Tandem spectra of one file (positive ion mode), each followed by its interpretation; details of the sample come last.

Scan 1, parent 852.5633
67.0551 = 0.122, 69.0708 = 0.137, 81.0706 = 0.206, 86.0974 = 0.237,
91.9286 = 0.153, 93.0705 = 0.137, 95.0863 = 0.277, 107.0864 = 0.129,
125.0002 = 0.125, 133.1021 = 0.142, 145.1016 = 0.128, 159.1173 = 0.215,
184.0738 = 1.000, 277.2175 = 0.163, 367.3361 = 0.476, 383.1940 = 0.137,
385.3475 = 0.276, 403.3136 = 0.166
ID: Fragments with one fitting formula: 145.1016 C11H13+, 133.1021 C10H13+, 107.0864 C8H11+, 95.0863 C7H11+, 93.0705 C7H9+, 86.0974 C5H12N+, 81.0706 C6H9+, 69.0708 C5H9+, 67.0551 C5H7+. tR 14.2 min.

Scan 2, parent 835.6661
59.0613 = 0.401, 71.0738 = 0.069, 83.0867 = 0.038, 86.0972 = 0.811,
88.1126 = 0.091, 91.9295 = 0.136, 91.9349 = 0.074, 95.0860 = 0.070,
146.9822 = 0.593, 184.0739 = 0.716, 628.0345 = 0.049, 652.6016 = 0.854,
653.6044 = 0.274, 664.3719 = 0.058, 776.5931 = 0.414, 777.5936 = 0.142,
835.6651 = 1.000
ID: Probably SM 42:2;O2, C47H93N2O6P, as [M+Na]+. tR 14.3 min.
Fragment ions: 59.0613 C2H7N2+; 83.0867 C6H11+; 86.0972 C5H12N+; 88.1126 C5H14N+; 95.0860 C7H11+; 776.5931 C44H84NNaO6P+; 835.6651 C47H93N2NaO6P+ (precursor)

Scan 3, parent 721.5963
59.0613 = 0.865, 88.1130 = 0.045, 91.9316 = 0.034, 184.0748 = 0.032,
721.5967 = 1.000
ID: Composition C42H82NaO7+; not identified further. Another ion of the same compound would help confirm this. tR 14.4 min.

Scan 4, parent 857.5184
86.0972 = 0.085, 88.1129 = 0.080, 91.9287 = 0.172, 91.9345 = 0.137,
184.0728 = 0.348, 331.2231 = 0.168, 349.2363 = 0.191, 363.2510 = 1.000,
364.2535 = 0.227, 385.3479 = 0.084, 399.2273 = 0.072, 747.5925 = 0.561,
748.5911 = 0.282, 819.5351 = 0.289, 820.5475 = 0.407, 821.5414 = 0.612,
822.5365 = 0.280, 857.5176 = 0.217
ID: Neutral losses: HCl to 821.5414. Fragments with one fitting formula: 88.1129 C5H14N+, 86.0972 C5H12N+. tR 14.4 min.

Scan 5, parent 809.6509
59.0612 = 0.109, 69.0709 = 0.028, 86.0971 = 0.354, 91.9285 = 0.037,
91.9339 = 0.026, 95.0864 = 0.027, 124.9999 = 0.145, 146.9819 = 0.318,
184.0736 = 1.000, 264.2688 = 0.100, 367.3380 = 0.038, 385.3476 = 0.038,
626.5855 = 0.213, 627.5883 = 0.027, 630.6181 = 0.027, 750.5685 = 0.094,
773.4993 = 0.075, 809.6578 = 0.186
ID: Tentative composition C45H91N2NaO6P+. tR 14.4 min.
Fragment ions: 59.0612 C2H7N2+; 86.0971 C5H12N+; 809.6578 C45H91N2NaO6P+ (precursor)

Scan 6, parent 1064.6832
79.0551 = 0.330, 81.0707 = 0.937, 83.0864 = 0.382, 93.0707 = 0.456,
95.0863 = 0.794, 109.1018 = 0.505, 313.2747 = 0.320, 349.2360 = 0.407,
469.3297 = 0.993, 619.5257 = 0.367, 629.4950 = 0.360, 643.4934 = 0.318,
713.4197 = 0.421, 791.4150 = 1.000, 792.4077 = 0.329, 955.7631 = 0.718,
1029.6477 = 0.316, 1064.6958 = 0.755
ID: Neutral losses: H2O + NH3 to 1029.6477. Fragments with one fitting formula: 109.1018 C8H13+, 95.0863 C7H11+, 93.0707 C7H9+, 83.0864 C6H11+, 81.0707 C6H9+, 79.0551 C6H7+. tR 14.5 min.

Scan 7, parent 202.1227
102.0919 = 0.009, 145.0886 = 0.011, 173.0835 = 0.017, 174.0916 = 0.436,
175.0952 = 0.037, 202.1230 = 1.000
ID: Tentatively 6-ethoxy-2,4-dimethylquinoline, CCOc1ccc2nc(C)cc(C)c2c1 (C13H15NO, [M+H]+). tR 14.5 min.
Structure candidates for C13H15NO [M+H]+, most likely first: 6-ethoxy-2,4-dimethylquinoline, CCOc1ccc2nc(C)cc(C)c2c1, p=66%; something else, p=34%
Fragment ions: 174.0916 C11H12NO+; 202.1230 C13H16NO+ (precursor)

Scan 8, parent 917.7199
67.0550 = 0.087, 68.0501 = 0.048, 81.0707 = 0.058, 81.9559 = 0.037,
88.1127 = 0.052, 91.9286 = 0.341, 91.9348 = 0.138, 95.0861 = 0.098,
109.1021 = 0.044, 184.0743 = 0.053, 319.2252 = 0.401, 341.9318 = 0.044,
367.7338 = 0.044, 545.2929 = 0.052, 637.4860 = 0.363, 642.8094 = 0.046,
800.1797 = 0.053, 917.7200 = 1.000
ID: Tentative composition C57H98NaO7+. tR 14.7 min.
Fragment ions: 67.0550 C5H7+; 81.0707 C6H9+; 95.0861 C7H11+; 109.1021 C8H13+; 184.0743 C9H12O4+•; 319.2252 C18H32NaO3+; 917.7200 C57H98NaO7+ (precursor)

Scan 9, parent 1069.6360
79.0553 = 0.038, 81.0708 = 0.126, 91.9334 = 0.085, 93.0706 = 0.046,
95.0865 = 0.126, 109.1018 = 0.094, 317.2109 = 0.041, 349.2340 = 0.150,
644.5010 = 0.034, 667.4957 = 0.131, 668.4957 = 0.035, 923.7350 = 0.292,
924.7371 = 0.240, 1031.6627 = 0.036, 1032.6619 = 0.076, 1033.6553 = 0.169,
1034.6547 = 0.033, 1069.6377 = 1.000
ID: Fragments with one fitting formula: 109.1018 C8H13+, 95.0865 C7H11+, 93.0706 C7H9+, 81.0708 C6H9+, 79.0553 C6H7+. tR 14.7 min.

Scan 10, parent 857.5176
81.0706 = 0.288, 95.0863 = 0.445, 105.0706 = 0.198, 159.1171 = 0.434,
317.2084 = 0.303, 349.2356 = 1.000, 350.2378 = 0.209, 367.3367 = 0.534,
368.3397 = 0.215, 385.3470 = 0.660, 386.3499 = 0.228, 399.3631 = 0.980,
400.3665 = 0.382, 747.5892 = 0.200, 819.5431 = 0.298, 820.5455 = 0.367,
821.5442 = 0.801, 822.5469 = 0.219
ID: Neutral losses: HCl to 821.5442. Fragments with one fitting formula: 105.0706 C8H9+, 95.0863 C7H11+, 81.0706 C6H9+. tR 14.7 min.

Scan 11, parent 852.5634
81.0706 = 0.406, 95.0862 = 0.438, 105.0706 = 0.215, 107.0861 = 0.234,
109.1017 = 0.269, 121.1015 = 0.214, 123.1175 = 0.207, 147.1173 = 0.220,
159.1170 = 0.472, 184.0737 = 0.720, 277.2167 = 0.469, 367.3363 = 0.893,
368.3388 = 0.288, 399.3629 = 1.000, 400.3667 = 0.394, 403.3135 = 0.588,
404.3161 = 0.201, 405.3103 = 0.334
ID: Fragments with one fitting formula: 147.1173 C11H15+, 123.1175 C9H15+, 121.1015 C9H13+, 109.1017 C8H13+, 107.0861 C8H11+, 105.0706 C8H9+, 95.0862 C7H11+, 81.0706 C6H9+. tR 14.7 min.

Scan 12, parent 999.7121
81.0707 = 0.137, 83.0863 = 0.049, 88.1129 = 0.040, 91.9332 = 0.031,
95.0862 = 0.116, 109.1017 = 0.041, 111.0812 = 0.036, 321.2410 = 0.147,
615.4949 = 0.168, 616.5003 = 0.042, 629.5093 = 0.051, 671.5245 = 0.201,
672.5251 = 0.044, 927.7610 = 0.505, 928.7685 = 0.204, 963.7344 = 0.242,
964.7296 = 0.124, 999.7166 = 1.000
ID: Neutral losses: HCl to 963.7344. Fragments with one fitting formula: 109.1017 C8H13+, 95.0862 C7H11+, 88.1129 C5H14N+, 83.0863 C6H11+, 81.0707 C6H9+. tR 14.7 min.

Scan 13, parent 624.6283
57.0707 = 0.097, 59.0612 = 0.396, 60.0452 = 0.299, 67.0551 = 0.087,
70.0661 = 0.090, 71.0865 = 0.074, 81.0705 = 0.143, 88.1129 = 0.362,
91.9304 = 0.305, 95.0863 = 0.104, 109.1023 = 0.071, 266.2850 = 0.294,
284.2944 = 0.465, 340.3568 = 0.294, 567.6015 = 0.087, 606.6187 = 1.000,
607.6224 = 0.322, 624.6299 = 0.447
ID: C40H82NO3+; most likely C40H81NO3 as [M+H]+. No structure assigned. Likely class: Sphingolipids. tR 14.8 min.
Fragment ions: 57.0707 C4H9+; 60.0452 C2H6NO+; 67.0551 C5H7+; 70.0661 C4H8N+; 71.0865 C5H11+; 81.0705 C6H9+; 88.1129 C5H14N+; 95.0863 C7H11+; 109.1023 C8H13+; 266.2850 C18H36N+; 284.2944 C18H38NO+; 340.3568 C22H46NO+; 606.6187 C40H80NO2+; 624.6299 C40H82NO3+ (precursor)

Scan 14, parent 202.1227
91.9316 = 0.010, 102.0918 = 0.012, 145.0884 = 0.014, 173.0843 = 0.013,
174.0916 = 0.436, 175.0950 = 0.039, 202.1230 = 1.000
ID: Tentatively 6-ethoxy-2,4-dimethylquinoline, CCOc1ccc2nc(C)cc(C)c2c1 (C13H15NO, [M+H]+). tR 14.8 min.
Structure candidates for C13H15NO [M+H]+, most likely first: 6-ethoxy-2,4-dimethylquinoline, CCOc1ccc2nc(C)cc(C)c2c1, p=66%; something else, p=34%
Fragment ions: 174.0916 C11H12NO+; 202.1230 C13H16NO+ (precursor)

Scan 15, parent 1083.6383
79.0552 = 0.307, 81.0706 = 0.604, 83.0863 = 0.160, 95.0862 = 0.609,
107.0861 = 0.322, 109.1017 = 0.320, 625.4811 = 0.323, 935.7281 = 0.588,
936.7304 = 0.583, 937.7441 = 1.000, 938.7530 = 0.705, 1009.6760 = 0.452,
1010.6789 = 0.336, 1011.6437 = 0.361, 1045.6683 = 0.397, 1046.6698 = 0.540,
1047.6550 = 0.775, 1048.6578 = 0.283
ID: Fragments with one fitting formula: 109.1017 C8H13+, 107.0861 C8H11+, 95.0862 C7H11+, 83.0863 C6H11+, 81.0706 C6H9+, 79.0552 C6H7+. tR 14.8 min.

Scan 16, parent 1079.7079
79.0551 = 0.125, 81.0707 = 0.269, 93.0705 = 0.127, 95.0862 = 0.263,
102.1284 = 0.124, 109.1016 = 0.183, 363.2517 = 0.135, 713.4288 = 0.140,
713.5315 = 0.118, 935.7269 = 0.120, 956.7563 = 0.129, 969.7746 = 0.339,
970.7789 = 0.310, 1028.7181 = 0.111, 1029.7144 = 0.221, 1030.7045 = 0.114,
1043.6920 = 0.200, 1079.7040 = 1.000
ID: Neutral losses: 2 H2O to 1043.6920. Fragments with one fitting formula: 109.1016 C8H13+, 102.1284 C6H16N+, 95.0862 C7H11+, 93.0705 C7H9+, 81.0707 C6H9+, 79.0551 C6H7+. tR 14.9 min.

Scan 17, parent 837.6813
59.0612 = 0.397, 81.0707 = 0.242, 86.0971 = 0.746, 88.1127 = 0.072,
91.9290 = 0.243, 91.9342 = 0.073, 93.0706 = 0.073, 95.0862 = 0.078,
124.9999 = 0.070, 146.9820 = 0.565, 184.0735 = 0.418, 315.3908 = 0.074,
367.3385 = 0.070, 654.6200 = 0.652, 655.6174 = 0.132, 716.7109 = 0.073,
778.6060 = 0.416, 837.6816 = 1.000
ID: C47H95N2NaO6P+; most likely C47H95N2O6P as [M+Na]+. No structure assigned. Likely class: Sphingolipids. tR 14.9 min.
Fragment ions: 59.0612 C2H7N2+; 81.0707 C6H9+; 86.0971 C5H12N+; 88.1127 C5H14N+; 93.0706 C7H9+; 95.0862 C7H11+; 716.7109 C44H95NO3P+; 837.6816 C47H95N2NaO6P+ (precursor)

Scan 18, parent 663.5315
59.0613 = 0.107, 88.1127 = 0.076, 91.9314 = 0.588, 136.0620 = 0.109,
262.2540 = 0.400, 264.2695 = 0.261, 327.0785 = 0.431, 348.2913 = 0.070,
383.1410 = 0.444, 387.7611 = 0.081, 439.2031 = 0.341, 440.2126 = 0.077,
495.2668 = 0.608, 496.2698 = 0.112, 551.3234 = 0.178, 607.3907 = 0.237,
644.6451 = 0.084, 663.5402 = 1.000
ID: Tentative composition C39H76KO5+. Another ion of the same compound would help confirm this. Much of the strong signal is not assigned to this ion. tR 14.9 min.

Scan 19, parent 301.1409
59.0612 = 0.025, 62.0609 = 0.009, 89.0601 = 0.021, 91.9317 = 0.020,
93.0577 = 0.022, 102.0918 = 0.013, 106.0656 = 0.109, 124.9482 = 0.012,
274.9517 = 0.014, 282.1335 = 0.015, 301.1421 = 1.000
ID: Tentative composition C16H22NaO4+. This scan alone may not settle the call. tR 14.9 min.

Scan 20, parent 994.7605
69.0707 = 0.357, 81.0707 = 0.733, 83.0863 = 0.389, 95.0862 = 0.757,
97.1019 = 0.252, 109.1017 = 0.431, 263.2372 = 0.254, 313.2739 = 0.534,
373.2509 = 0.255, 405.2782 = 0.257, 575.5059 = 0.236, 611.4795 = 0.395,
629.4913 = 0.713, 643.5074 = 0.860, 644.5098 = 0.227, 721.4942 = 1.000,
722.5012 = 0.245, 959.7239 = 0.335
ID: Neutral losses: H2O + NH3 to 959.7239. Fragments with one fitting formula: 109.1017 C8H13+, 97.1019 C7H13+, 95.0862 C7H11+, 83.0863 C6H11+, 81.0707 C6H9+, 69.0707 C5H9+. tR 14.9 min.

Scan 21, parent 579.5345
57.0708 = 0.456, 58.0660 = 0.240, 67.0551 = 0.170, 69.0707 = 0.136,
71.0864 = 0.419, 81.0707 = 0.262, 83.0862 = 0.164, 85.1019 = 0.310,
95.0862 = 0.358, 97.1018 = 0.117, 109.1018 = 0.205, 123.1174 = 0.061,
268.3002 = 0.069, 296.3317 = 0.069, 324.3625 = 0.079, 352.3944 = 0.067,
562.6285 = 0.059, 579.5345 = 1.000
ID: C37H71O4+; most likely C37H72O5 as [M+H-H2O]+. No structure assigned. Likely class: Glycerolipids. tR 15.0 min.
Fragment ions: 57.0708 C4H9+; 67.0551 C5H7+; 69.0707 C5H9+; 71.0864 C5H11+; 81.0707 C6H9+; 83.0862 C6H11+; 85.1019 C6H13+; 95.0862 C7H11+; 97.1018 C7H13+; 109.1018 C8H13+; 123.1174 C9H15+; 579.5345 C37H71O4+ (precursor)

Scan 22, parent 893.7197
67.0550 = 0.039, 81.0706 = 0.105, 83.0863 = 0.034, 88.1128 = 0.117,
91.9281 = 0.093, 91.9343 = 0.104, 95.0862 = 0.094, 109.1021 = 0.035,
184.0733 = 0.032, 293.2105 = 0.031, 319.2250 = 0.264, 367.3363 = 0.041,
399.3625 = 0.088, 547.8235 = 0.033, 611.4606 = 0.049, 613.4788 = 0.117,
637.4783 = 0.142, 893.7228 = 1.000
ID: Tentative composition C55H98NaO7+. tR 15.0 min.
Fragment ions: 67.0550 C5H7+; 81.0706 C6H9+; 83.0863 C6H11+; 95.0862 C7H11+; 109.1021 C8H13+; 184.0733 C9H12O4+•; 319.2250 C18H32NaO3+; 893.7228 C55H98NaO7+ (precursor)

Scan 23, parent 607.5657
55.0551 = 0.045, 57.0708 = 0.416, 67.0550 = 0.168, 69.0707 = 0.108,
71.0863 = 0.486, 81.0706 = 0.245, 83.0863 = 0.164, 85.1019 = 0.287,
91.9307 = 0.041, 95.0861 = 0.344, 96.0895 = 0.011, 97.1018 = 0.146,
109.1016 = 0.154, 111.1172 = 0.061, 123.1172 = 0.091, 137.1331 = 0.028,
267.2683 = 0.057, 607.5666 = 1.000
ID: C39H75O4+; most likely C39H76O5 as [M+H-H2O]+. No structure assigned. Likely class: Glycerolipids. tR 15.0 min.
Fragment ions: 55.0551 C4H7+; 57.0708 C4H9+; 67.0550 C5H7+; 69.0707 C5H9+; 71.0863 C5H11+; 81.0706 C6H9+; 83.0863 C6H11+; 85.1019 C6H13+; 95.0861 C7H11+; 97.1018 C7H13+; 109.1016 C8H13+; 111.1172 C8H15+; 123.1172 C9H15+; 137.1331 C10H17+; 267.2683 C18H35O+; 607.5666 C39H75O4+ (precursor)

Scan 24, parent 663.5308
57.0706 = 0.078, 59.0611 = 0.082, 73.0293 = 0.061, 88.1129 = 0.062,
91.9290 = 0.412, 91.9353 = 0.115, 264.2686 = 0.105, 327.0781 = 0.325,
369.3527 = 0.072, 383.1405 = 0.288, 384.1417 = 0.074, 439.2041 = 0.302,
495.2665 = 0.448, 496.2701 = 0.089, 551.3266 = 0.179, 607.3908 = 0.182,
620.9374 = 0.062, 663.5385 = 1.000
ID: Fragments with one fitting formula: 88.1129 C5H14N+, 73.0293 C3H5O2+, 59.0611 C2H7N2+, 57.0706 C4H9+. tR 15.0 min.

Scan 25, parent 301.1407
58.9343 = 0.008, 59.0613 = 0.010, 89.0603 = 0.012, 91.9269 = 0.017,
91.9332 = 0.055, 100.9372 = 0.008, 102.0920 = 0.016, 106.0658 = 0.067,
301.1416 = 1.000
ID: Tentative composition C16H22NaO4+. This scan alone may not settle the call. tR 15.0 min.

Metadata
Organism or sample type: Homo sapiens
Instrument: Q-Exactive
Preparation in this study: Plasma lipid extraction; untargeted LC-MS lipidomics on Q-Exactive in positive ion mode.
Method: positive mode LC-MS, Q-Exactive
Clinical group: early-stage lung cancer
Material: plasma
Title: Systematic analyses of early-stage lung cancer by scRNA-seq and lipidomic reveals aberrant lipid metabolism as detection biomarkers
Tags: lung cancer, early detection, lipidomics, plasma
